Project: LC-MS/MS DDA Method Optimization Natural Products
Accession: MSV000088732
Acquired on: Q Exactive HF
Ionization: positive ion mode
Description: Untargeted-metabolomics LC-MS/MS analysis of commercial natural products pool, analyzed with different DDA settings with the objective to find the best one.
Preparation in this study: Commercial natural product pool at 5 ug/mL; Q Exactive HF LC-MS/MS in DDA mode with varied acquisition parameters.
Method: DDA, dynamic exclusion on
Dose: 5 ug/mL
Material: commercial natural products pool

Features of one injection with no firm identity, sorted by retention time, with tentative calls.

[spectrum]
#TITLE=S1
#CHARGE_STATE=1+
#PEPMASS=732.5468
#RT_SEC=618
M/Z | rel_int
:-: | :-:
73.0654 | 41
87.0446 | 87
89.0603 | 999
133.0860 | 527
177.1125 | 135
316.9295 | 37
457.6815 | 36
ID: Tentatively CCCCCCCCCCCCOCCOCCOCCOCCOCCOCCOCCOCCOCCOCCOCCOCCO or a related isomer (C36H74O13, [M+NH4]+). Estimated probability 0.59.
Ranked candidates for C36H74O13 [M+NH4]+: CCCCCCCCCCCCOCCOCCOCCOCCOCCOCCOCCOCCOCCOCCOCCOCCO 59%; CCCCCCCCCCCCC(O)COCCOCCOCCOCCOCCOCCOCCOCCOCCOCCOCCO 3%; other 38%

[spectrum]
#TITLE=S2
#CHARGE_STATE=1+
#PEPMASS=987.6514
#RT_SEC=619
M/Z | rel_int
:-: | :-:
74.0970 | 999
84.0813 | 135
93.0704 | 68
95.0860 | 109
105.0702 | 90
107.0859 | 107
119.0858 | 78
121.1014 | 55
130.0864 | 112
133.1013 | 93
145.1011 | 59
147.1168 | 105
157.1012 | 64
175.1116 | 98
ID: Tentatively CCOC1CCC(CC(C)C2CC(=O)C(C)C=C(C)C(OCC)C(OC)C(=O)C(C)CC(C)C=CC=CC=C(C)C(OC)CC3CCC(C)C(O)(O3)C(=O)C(=O)N3CCCCC3C(=O)O2)CC1OC or a related isomer (C55H87NO13, [M+NH4]+). Estimated probability 0.52.
Ranked candidates for C55H87NO13 [M+NH4]+: CCCCOC1CCC(CC(C)C2CC(=O)C(C)C=C(C)C(O)C(OC)C(=O)C(C)CC(C)C=CC=CC=C(C)C(OC)CC3CCC(C)C(O)(O3)C(=O)C(=O)N3CCCCC3C(=O)O2)CC1OC 6%; CCOC1CCC(CC(C)C2CC(=O)C(C)C=C(C)C(OCC)C(OC)C(=O)C(C)CC(C)C=CC=CC=C(C)C(OC)CC3CCC(C)C(O)(O3)C(=O)C(=O)N3CCCCC3C(=O)O2)CC1OC 6%; C=C1C(C)CC(C)C=CC=CC=C(C)C(OC)CC2CCC(C)C(O)(O2)C(=O)C(=O)N2CCCCC2C(=O)OC(C(C)CC2CCC(OCCOC)C(OC)C2)CC(=O)C(C)C=C(C)C(O)C1OC 5%; CCCOC1CCC(CC(C)C2CC(=O)C(C)C=C(C)C(OC)C(OC)C(=O)C(C)CC(C)C=CC=CC=C(C)C(OC)CC3CCC(C)C(O)(O3)C(=O)C(=O)N3CCCCC3C(=O)O2)CC1OC 4%; other 79%

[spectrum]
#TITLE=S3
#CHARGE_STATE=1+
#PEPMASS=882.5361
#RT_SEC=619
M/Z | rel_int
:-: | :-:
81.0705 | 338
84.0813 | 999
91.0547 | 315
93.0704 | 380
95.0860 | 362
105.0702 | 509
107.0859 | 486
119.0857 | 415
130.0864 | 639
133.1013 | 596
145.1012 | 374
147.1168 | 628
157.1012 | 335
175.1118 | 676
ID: Best ion formula, uncertain: C50H76NO12+. Estimated probability 0.81.
Ranked candidates: COC1CC(CC(C)C2CC(=O)C(C)=CC(C)C(O)C(OC)C(=O)C(C)CC(C)C=CC=CC=C(C)C(O)CC3CCC(C)C(O)(O3)C(=O)C(=O)N3CCCCC3C(=O)O2)CCC1O as [M+H-H2O]+ 18%; COC1CC(CC(C)C2CC(=O)C(C)C=C(C)C(O)C(OC)C(=O)C(C)CC(C)C=CC=CC=C(C)C=CC3CCC(C)C(O)(O3)C(=O)C(=O)N3CCCCC3C(=O)O2)CCC1O as [M+H]+ 5%; 41-O-demethylrapamycin, COC1CC2CCC(C)C(O)(O2)C(=O)C(=O)N2CCCCC2C(=O)OC(C(C)CC2CCC(O)C(O)C2)CC(=O)C(C)C=C(C)C(O)C(OC)C(=O)C(C)CC(C)C=CC=CC=C1C as [M+H-H2O]+ 3%; other 74%

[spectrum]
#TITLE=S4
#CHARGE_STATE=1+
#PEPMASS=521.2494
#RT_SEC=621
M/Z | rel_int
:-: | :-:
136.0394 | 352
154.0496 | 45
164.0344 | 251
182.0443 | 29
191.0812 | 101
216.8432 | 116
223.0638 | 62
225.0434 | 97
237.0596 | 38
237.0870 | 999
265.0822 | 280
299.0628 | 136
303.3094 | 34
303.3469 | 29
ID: [M+H]+ of C26H36N2O9; best candidate, uncertain: Antimycin A3, CCCCC1C(=O)OC(C)C(NC(=O)c2cccc(NC=O)c2O)C(=O)OC(C)C1OC(=O)CC(C)C. Estimated probability 0.68.
Ranked candidates for C26H36N2O9 [M+H]+: Antimycin A3, CCCCC1C(=O)OC(C)C(NC(=O)c2cccc(NC=O)c2O)C(=O)OC(C)C1OC(=O)CC(C)C 68%; Antimycin A3a 2'R-epimer, CCCCC1C(=O)OC(C)C(NC(=O)c2cccc(NC=O)c2O)C(=O)OC(C)C1OC(=O)C(C)CC 7%; other 25%

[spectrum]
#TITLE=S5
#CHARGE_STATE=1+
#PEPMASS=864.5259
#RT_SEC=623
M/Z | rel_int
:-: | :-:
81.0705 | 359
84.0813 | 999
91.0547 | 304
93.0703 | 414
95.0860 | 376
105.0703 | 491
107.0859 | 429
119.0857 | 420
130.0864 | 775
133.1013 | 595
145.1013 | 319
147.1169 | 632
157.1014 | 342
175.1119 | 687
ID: Best ion formula, uncertain: C50H74NO11+. Estimated probability 0.69.
Ranked candidates for C50H77NO13 [M+H-2H2O]+: COC1CC(CC(C)C2CC(=O)C(C)C=C(C)C(O)C(OC)C(=O)C(C)CC(C)C=CC=CC=C(C)C(O)CC3CCC(C)C(O)(O3)C(=O)C(=O)N3CCCCC3C(=O)O2)CCC1O 17%; 41-O-demethylrapamycin, COC1CC2CCC(C)C(O)(O2)C(=O)C(=O)N2CCCCC2C(=O)OC(C(C)CC2CCC(O)C(O)C2)CC(=O)C(C)C=C(C)C(O)C(OC)C(=O)C(C)CC(C)C=CC=CC=C1C 3%; other 80%

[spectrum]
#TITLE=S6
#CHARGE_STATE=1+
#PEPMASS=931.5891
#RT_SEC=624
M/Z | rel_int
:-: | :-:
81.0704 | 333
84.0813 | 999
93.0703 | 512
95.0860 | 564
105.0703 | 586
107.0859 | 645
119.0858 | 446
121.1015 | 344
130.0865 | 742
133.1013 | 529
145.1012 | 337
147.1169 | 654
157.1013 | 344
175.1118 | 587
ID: [M+NH4]+ of C51H79NO13, probably Rapamycin, COC1CC2CCC(C)C(O)(O2)C(=O)C(=O)N2CCCCC2C(=O)OC(C(C)CC2CCC(O)C(OC)C2)CC(=O)C(C)C=C(C)C(O)C(OC)C(=O)C(C)CC(C)C=CC=CC=C1C. Estimated probability 0.78.
Ranked candidates for C51H79NO13 [M+NH4]+: Rapamycin, COC1CC2CCC(C)C(O)(O2)C(=O)C(=O)N2CCCCC2C(=O)OC(C(C)CC2CCC(O)C(OC)C2)CC(=O)C(C)C=C(C)C(O)C(OC)C(=O)C(C)CC(C)C=CC=CC=C1C 78%; Seco Rapamycin, COC(CC1CCC(C)C(O)(C(=O)C(=O)N2CCCCC2C(=O)O)O1)C(C)=CC=CC=CC(C)CC(C)C(=O)C(OC)C(O)C(C)=CC(C)C(=O)C=CC(C)CC1CCC(O)C(OC)C1 4%; other 18%

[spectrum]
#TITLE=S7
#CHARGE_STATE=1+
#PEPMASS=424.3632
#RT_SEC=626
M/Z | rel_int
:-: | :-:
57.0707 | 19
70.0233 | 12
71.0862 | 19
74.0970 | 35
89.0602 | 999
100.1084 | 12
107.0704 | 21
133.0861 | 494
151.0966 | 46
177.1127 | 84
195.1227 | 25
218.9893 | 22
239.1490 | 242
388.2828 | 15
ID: [M+NH4]+ of C22H46O6; probably Laureth-5, CCCCCCCCCCCCOCCOCCOCCOCCOCCO or a near isomer. Estimated probability 0.77.
Ranked candidates for C22H46O6 [M+NH4]+: Laureth-5, CCCCCCCCCCCCOCCOCCOCCOCCOCCO 48%; CCCCCCCCCCC(C)OCCOCCOCCOCCOCCO 17%; CCCCCCCCCC(CC)OCCOCCOCCOCCOCCO 9%; CCCCCCCC(CCCC)OCCOCCOCCOCCOCCO 4%; other 22%

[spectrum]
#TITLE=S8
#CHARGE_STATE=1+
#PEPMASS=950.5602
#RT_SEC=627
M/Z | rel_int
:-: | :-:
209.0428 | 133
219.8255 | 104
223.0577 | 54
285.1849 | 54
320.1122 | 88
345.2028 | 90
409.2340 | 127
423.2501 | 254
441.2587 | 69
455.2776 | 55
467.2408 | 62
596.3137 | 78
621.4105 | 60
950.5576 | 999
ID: Ion C52H81NNaO13+, likely [M+Na]+ of C52H81NO13; structure open. Estimated probability 0.87.
Ranked candidates for C52H81NO13 [M+Na]+: C49-methyl rapamycin, CCOC1CC2CCC(C)C(O)(O2)C(=O)C(=O)N2CCCCC2C(=O)OC(C(C)CC2CCC(O)C(OC)C2)CC(=O)C(C)C=C(C)C(O)C(OC)C(=O)C(C)CC(C)C=CC=CC=C1C 8%; COC1CC2CCC(C)C(O)(O2)C(=O)C(=O)N2CCCCC2C(=O)OC(C(C)CC2CCC(O)C(OC)C2)CC(=O)C(C)C=C(C)C(OC)C(OC)C(=O)C(C)CC(C)C=CC=CC=C1C 4%; Homorapamycin A, CCC1CCC2CC(OC)C(C)=CC=CC=CC(C)CC(C)C(=O)C(OC)C(O)C(C)=CC(C)C(=O)CC(C(C)CC3CCC(O)C(OC)C3)OC(=O)C3CCCCN3C(=O)C(=O)C1(O)O2 4%; Homorapamycin B, CCC1C=CC=CC=C(C)C(OC)CC2CCC(C)C(O)(O2)C(=O)C(=O)N2CCCCC2C(=O)OC(C(C)CC2CCC(O)C(OC)C2)CC(=O)C(C)C=C(C)C(O)C(OC)C(=O)C(C)C1 3%; COC1CC2CCC(C)C(O)(O2)C(=O)C(=O)N2CCCCC2C(=O)OC(C(C)CC2CCC(O)C(OC)C2)CC(=O)C(C)=CC(C)C(O)C(OC)C(=O)C(C)CCC(C)C=CC=CC=C1C 3%; other 78%
